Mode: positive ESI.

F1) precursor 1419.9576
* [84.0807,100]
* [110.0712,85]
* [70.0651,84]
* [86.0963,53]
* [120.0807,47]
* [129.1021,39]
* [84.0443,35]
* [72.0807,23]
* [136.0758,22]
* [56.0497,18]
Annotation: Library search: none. No formula scored well. By mass alone: 136.0758 C8H10NO+, 129.1021 C6H13N2O+, 120.0807 C8H10N+, 110.0712 C5H8N3+, 86.0963 C5H12N+, 84.0807 C5H10N+, 84.0443 C4H6NO+, 72.0807 C4H10N+, 70.0651 C4H8N+, 56.0497 C3H6N+. Eluted at 284 s.

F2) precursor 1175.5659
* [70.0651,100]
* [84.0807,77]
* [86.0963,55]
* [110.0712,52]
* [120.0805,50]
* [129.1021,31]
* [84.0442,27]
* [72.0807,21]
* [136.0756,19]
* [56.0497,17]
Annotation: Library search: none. No formula scored well. By mass alone: 136.0756 C8H10NO+, 129.1021 C6H13N2O+, 120.0805 C8H10N+, 110.0712 C5H8N3+, 86.0963 C5H12N+, 84.0807 C5H10N+, 84.0442 C4H6NO+, 72.0807 C4H10N+, 70.0651 C4H8N+, 56.0497 C3H6N+. Eluted at 285 s.

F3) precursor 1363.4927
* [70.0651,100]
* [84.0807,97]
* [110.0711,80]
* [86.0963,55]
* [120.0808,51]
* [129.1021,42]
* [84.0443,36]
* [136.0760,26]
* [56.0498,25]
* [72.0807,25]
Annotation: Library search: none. No formula scored well. By mass alone: 136.0760 C8H10NO+, 129.1021 C6H13N2O+, 120.0808 C8H10N+, 110.0711 C5H8N3+, 86.0963 C5H12N+, 84.0807 C5H10N+, 84.0443 C4H6NO+, 72.0807 C4H10N+, 70.0651 C4H8N+, 56.0498 C3H6N+. Eluted at 288 s.

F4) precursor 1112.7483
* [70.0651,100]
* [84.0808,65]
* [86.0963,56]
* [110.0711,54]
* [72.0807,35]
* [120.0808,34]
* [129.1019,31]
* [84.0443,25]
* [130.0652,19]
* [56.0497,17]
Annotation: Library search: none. No formula scored well. By mass alone: 130.0652 C9H8N+, 129.1019 C6H13N2O+, 120.0808 C8H10N+, 110.0711 C5H8N3+, 86.0963 C5H12N+, 84.0808 C5H10N+, 84.0443 C4H6NO+, 72.0807 C4H10N+, 70.0651 C4H8N+, 56.0497 C3H6N+. Eluted at 290 s.

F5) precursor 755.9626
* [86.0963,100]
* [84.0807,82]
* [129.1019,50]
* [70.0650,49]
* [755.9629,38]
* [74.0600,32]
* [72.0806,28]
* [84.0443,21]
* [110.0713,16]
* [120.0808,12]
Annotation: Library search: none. No formula scored well. By mass alone: 129.1019 C6H13N2O+, 120.0808 C8H10N+, 110.0713 C5H8N3+, 86.0963 C5H12N+, 84.0807 C5H10N+, 84.0443 C4H6NO+, 74.0600 C3H8NO+, 72.0806 C4H10N+, 70.0650 C4H8N+. Eluted at 290 s.

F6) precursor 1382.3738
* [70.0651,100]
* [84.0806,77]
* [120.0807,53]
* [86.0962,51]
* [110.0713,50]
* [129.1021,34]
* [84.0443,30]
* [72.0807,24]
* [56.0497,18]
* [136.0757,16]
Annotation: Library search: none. No formula scored well. By mass alone: 136.0757 C8H10NO+, 129.1021 C6H13N2O+, 120.0807 C8H10N+, 110.0713 C5H8N3+, 86.0962 C5H12N+, 84.0806 C5H10N+, 84.0443 C4H6NO+, 72.0807 C4H10N+, 70.0651 C4H8N+, 56.0497 C3H6N+. Eluted at 291 s.

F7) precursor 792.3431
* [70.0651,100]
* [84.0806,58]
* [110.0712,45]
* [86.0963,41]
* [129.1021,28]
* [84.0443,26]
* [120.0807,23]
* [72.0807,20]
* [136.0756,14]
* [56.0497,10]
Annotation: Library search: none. No formula scored well. By mass alone: 136.0756 C8H10NO+, 129.1021 C6H13N2O+, 120.0807 C8H10N+, 110.0712 C5H8N3+, 86.0963 C5H12N+, 84.0806 C5H10N+, 84.0443 C4H6NO+, 72.0807 C4H10N+, 70.0651 C4H8N+, 56.0497 C3H6N+. Eluted at 292 s.

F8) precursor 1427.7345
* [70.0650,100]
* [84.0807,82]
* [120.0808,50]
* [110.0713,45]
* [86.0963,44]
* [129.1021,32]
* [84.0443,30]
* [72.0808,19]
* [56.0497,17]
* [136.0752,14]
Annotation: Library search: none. No formula scored well. By mass alone: 129.1021 C6H13N2O+, 120.0808 C8H10N+, 110.0713 C5H8N3+, 86.0963 C5H12N+, 84.0807 C5H10N+, 84.0443 C4H6NO+, 72.0808 C4H10N+, 70.0650 C4H8N+, 56.0497 C3H6N+. Eluted at 292 s.

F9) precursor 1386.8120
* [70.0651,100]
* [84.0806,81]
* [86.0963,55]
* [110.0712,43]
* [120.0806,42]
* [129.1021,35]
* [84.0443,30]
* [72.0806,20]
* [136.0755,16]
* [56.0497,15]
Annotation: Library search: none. No formula scored well. By mass alone: 136.0755 C8H10NO+, 129.1021 C6H13N2O+, 120.0806 C8H10N+, 110.0712 C5H8N3+, 86.0963 C5H12N+, 84.0806 C5H10N+, 84.0443 C4H6NO+, 72.0806 C4H10N+, 70.0651 C4H8N+, 56.0497 C3H6N+. Eluted at 294 s.

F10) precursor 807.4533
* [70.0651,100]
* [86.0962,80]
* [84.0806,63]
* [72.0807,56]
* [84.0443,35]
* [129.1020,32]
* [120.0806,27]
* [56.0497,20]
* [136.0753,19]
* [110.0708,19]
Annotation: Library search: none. No formula scored well. By mass alone: 136.0753 C8H10NO+, 129.1020 C6H13N2O+, 120.0806 C8H10N+, 110.0708 C5H8N3+, 86.0962 C5H12N+, 84.0806 C5H10N+, 84.0443 C4H6NO+, 72.0807 C4H10N+, 70.0651 C4H8N+, 56.0497 C3H6N+. Eluted at 294 s.

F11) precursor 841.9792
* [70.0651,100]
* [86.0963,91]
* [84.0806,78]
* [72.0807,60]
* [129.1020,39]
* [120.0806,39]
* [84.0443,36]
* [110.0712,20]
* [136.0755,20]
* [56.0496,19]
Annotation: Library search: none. No formula scored well. By mass alone: 136.0755 C8H10NO+, 129.1020 C6H13N2O+, 120.0806 C8H10N+, 110.0712 C5H8N3+, 86.0963 C5H12N+, 84.0806 C5H10N+, 84.0443 C4H6NO+, 72.0807 C4H10N+, 70.0651 C4H8N+, 56.0496 C3H6N+. Eluted at 295 s.

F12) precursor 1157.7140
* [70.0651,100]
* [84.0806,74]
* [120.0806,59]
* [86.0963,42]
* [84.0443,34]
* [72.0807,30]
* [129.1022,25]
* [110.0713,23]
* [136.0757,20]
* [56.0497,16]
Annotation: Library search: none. No formula scored well. By mass alone: 136.0757 C8H10NO+, 129.1022 C6H13N2O+, 120.0806 C8H10N+, 110.0713 C5H8N3+, 86.0963 C5H12N+, 84.0806 C5H10N+, 84.0443 C4H6NO+, 72.0807 C4H10N+, 70.0651 C4H8N+, 56.0497 C3H6N+. Eluted at 295 s.

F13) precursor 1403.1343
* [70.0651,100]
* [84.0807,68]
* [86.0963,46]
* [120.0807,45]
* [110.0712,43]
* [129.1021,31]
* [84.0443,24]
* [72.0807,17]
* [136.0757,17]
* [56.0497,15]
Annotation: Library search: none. No formula scored well. By mass alone: 136.0757 C8H10NO+, 129.1021 C6H13N2O+, 120.0807 C8H10N+, 110.0712 C5H8N3+, 86.0963 C5H12N+, 84.0807 C5H10N+, 84.0443 C4H6NO+, 72.0807 C4H10N+, 70.0651 C4H8N+, 56.0497 C3H6N+. Eluted at 295 s.

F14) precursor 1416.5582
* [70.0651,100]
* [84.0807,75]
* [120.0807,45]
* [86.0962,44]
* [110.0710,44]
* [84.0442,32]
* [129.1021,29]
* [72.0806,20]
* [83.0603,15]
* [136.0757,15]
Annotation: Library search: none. No formula scored well. By mass alone: 136.0757 C8H10NO+, 129.1021 C6H13N2O+, 120.0807 C8H10N+, 110.0710 C5H8N3+, 86.0962 C5H12N+, 84.0807 C5H10N+, 84.0442 C4H6NO+, 83.0603 C4H7N2+, 72.0806 C4H10N+, 70.0651 C4H8N+. Eluted at 296 s.

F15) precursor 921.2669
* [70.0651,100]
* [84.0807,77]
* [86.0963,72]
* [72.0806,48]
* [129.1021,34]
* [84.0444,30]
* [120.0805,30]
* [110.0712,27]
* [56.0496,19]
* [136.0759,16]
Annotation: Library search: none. No formula scored well. By mass alone: 136.0759 C8H10NO+, 129.1021 C6H13N2O+, 120.0805 C8H10N+, 110.0712 C5H8N3+, 86.0963 C5H12N+, 84.0807 C5H10N+, 84.0444 C4H6NO+, 72.0806 C4H10N+, 70.0651 C4H8N+, 56.0496 C3H6N+. Eluted at 296 s.

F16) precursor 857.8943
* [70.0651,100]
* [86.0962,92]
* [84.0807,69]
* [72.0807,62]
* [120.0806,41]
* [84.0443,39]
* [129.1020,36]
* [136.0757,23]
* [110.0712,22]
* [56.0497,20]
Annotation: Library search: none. No formula scored well. By mass alone: 136.0757 C8H10NO+, 129.1020 C6H13N2O+, 120.0806 C8H10N+, 110.0712 C5H8N3+, 86.0962 C5H12N+, 84.0807 C5H10N+, 84.0443 C4H6NO+, 72.0807 C4H10N+, 70.0651 C4H8N+, 56.0497 C3H6N+. Eluted at 296 s.

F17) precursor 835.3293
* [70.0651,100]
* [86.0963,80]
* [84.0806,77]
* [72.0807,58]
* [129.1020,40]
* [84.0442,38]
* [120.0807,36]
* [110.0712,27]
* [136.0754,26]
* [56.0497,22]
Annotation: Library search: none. No formula scored well. By mass alone: 136.0754 C8H10NO+, 129.1020 C6H13N2O+, 120.0807 C8H10N+, 110.0712 C5H8N3+, 86.0963 C5H12N+, 84.0806 C5H10N+, 84.0442 C4H6NO+, 72.0807 C4H10N+, 70.0651 C4H8N+, 56.0497 C3H6N+. Eluted at 296 s.

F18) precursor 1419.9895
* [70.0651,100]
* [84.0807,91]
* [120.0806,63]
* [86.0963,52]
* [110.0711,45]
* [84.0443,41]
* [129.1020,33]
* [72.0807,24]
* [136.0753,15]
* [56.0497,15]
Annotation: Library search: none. No formula scored well. By mass alone: 136.0753 C8H10NO+, 129.1020 C6H13N2O+, 120.0806 C8H10N+, 110.0711 C5H8N3+, 86.0963 C5H12N+, 84.0807 C5H10N+, 84.0443 C4H6NO+, 72.0807 C4H10N+, 70.0651 C4H8N+, 56.0497 C3H6N+. Eluted at 297 s.

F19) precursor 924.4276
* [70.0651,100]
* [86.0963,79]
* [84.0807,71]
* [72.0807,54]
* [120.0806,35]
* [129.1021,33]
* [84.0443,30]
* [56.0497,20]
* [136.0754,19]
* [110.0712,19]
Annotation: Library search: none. No formula scored well. By mass alone: 136.0754 C8H10NO+, 129.1021 C6H13N2O+, 120.0806 C8H10N+, 110.0712 C5H8N3+, 86.0963 C5H12N+, 84.0807 C5H10N+, 84.0443 C4H6NO+, 72.0807 C4H10N+, 70.0651 C4H8N+, 56.0497 C3H6N+. Eluted at 297 s.

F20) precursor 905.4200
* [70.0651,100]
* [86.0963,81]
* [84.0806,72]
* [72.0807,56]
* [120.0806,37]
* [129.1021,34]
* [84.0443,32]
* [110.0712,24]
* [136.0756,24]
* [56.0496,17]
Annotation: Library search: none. No formula scored well. By mass alone: 136.0756 C8H10NO+, 129.1021 C6H13N2O+, 120.0806 C8H10N+, 110.0712 C5H8N3+, 86.0963 C5H12N+, 84.0806 C5H10N+, 84.0443 C4H6NO+, 72.0807 C4H10N+, 70.0651 C4H8N+, 56.0496 C3H6N+. Eluted at 297 s.

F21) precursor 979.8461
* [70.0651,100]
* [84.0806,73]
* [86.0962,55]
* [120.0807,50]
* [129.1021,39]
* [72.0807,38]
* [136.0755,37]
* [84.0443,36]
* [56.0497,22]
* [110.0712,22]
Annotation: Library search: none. No formula scored well. By mass alone: 136.0755 C8H10NO+, 129.1021 C6H13N2O+, 120.0807 C8H10N+, 110.0712 C5H8N3+, 86.0962 C5H12N+, 84.0806 C5H10N+, 84.0443 C4H6NO+, 72.0807 C4H10N+, 70.0651 C4H8N+, 56.0497 C3H6N+. Eluted at 297 s.

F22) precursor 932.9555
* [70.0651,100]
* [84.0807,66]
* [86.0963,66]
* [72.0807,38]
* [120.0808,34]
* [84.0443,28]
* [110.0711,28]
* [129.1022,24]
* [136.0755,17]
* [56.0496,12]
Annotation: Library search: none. No formula scored well. By mass alone: 136.0755 C8H10NO+, 129.1022 C6H13N2O+, 120.0808 C8H10N+, 110.0711 C5H8N3+, 86.0963 C5H12N+, 84.0807 C5H10N+, 84.0443 C4H6NO+, 72.0807 C4H10N+, 70.0651 C4H8N+, 56.0496 C3H6N+. Eluted at 297 s.

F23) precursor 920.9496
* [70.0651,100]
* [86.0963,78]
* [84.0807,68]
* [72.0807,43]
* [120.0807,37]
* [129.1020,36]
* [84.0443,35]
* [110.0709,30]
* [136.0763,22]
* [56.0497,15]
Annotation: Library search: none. No formula scored well. By mass alone: 129.1020 C6H13N2O+, 120.0807 C8H10N+, 110.0709 C5H8N3+, 86.0963 C5H12N+, 84.0807 C5H10N+, 84.0443 C4H6NO+, 72.0807 C4H10N+, 70.0651 C4H8N+, 56.0497 C3H6N+. Eluted at 297 s.

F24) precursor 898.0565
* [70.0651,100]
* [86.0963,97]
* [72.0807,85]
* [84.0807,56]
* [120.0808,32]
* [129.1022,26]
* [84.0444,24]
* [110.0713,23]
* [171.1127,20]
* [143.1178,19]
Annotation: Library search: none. No formula scored well. By mass alone: 171.1127 C8H15N2O2+, 143.1178 C7H15N2O+, 129.1022 C6H13N2O+, 120.0808 C8H10N+, 110.0713 C5H8N3+, 86.0963 C5H12N+, 84.0807 C5H10N+, 84.0444 C4H6NO+, 72.0807 C4H10N+, 70.0651 C4H8N+. Eluted at 298 s.

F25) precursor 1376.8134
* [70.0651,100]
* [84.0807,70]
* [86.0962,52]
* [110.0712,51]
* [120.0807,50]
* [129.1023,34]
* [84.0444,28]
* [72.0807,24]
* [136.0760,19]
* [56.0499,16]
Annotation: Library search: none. No formula scored well. By mass alone: 136.0760 C8H10NO+, 129.1023 C6H13N2O+, 120.0807 C8H10N+, 110.0712 C5H8N3+, 86.0962 C5H12N+, 84.0807 C5H10N+, 84.0444 C4H6NO+, 72.0807 C4H10N+, 70.0651 C4H8N+, 56.0499 C3H6N+. Eluted at 298 s.

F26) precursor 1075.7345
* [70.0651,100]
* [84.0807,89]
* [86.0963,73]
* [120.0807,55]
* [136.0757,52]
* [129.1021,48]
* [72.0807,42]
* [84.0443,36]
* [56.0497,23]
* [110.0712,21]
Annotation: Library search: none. No formula scored well. By mass alone: 136.0757 C8H10NO+, 129.1021 C6H13N2O+, 120.0807 C8H10N+, 110.0712 C5H8N3+, 86.0963 C5H12N+, 84.0807 C5H10N+, 84.0443 C4H6NO+, 72.0807 C4H10N+, 70.0651 C4H8N+, 56.0497 C3H6N+. Eluted at 298 s.

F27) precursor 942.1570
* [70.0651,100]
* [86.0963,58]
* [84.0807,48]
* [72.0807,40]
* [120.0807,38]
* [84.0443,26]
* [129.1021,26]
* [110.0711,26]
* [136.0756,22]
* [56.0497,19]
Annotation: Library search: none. No formula scored well. By mass alone: 136.0756 C8H10NO+, 129.1021 C6H13N2O+, 120.0807 C8H10N+, 110.0711 C5H8N3+, 86.0963 C5H12N+, 84.0807 C5H10N+, 84.0443 C4H6NO+, 72.0807 C4H10N+, 70.0651 C4H8N+, 56.0497 C3H6N+. Eluted at 298 s.

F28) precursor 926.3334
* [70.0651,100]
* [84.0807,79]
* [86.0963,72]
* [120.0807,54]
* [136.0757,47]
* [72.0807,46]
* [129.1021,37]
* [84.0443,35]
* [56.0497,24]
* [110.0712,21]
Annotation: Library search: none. No formula scored well. By mass alone: 136.0757 C8H10NO+, 129.1021 C6H13N2O+, 120.0807 C8H10N+, 110.0712 C5H8N3+, 86.0963 C5H12N+, 84.0807 C5H10N+, 84.0443 C4H6NO+, 72.0807 C4H10N+, 70.0651 C4H8N+, 56.0497 C3H6N+. Eluted at 299 s.

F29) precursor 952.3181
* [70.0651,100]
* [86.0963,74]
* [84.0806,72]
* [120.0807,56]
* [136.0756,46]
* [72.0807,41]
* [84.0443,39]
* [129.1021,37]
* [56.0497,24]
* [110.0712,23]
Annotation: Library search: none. No formula scored well. By mass alone: 136.0756 C8H10NO+, 129.1021 C6H13N2O+, 120.0807 C8H10N+, 110.0712 C5H8N3+, 86.0963 C5H12N+, 84.0806 C5H10N+, 84.0443 C4H6NO+, 72.0807 C4H10N+, 70.0651 C4H8N+, 56.0497 C3H6N+. Eluted at 299 s.

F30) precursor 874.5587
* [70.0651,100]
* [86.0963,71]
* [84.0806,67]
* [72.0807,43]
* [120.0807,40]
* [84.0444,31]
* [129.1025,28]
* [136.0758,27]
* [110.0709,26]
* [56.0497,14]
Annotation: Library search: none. No formula scored well. By mass alone: 136.0758 C8H10NO+, 129.1025 C6H13N2O+, 120.0807 C8H10N+, 110.0709 C5H8N3+, 86.0963 C5H12N+, 84.0806 C5H10N+, 84.0444 C4H6NO+, 72.0807 C4H10N+, 70.0651 C4H8N+, 56.0497 C3H6N+. Eluted at 300 s.

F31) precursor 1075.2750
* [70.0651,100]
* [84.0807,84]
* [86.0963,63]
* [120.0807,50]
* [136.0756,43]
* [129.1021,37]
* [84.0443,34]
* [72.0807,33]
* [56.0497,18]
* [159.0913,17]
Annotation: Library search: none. No formula scored well. By mass alone: 159.0913 C10H11N2+, 136.0756 C8H10NO+, 129.1021 C6H13N2O+, 120.0807 C8H10N+, 86.0963 C5H12N+, 84.0807 C5H10N+, 84.0443 C4H6NO+, 72.0807 C4H10N+, 70.0651 C4H8N+, 56.0497 C3H6N+. Eluted at 300 s.

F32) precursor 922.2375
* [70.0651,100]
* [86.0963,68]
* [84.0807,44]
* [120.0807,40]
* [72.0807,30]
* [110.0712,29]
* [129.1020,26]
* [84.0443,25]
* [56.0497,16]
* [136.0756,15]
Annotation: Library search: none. No formula scored well. By mass alone: 136.0756 C8H10NO+, 129.1020 C6H13N2O+, 120.0807 C8H10N+, 110.0712 C5H8N3+, 86.0963 C5H12N+, 84.0807 C5H10N+, 84.0443 C4H6NO+, 72.0807 C4H10N+, 70.0651 C4H8N+, 56.0497 C3H6N+. Eluted at 300 s.

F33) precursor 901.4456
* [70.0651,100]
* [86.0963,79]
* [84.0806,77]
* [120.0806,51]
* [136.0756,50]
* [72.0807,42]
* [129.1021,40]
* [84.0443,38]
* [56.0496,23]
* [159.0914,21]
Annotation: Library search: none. No formula scored well. By mass alone: 159.0914 C10H11N2+, 136.0756 C8H10NO+, 129.1021 C6H13N2O+, 120.0806 C8H10N+, 86.0963 C5H12N+, 84.0806 C5H10N+, 84.0443 C4H6NO+, 72.0807 C4H10N+, 70.0651 C4H8N+, 56.0496 C3H6N+. Eluted at 300 s.

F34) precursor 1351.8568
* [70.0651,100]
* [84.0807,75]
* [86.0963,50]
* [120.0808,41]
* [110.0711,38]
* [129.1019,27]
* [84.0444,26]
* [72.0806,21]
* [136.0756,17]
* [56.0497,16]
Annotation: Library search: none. No formula scored well. By mass alone: 136.0756 C8H10NO+, 129.1019 C6H13N2O+, 120.0808 C8H10N+, 110.0711 C5H8N3+, 86.0963 C5H12N+, 84.0807 C5H10N+, 84.0444 C4H6NO+, 72.0806 C4H10N+, 70.0651 C4H8N+, 56.0497 C3H6N+. Eluted at 301 s.

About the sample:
Source: Mus musculus
MS platform: Q Exactive
Sample metadata: extract: 70% methanol; material: ileum
Dataset: BAAT knockout mouse metabolome
Keywords: Mouse, bile acid, BAAT
